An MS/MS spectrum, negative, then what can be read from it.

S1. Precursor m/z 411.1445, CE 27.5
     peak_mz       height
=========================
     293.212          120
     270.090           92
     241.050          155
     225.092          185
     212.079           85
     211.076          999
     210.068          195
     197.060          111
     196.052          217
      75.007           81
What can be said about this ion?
Best ion formula, uncertain: C23H23O7-.
Fragment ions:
  241.050: C14H9O4-
  225.092: C15H13O2-
  211.076: C14H11O2-
  210.068: C14H10O2-•
  197.060: C13H9O2-
  196.052: C13H8O2-•
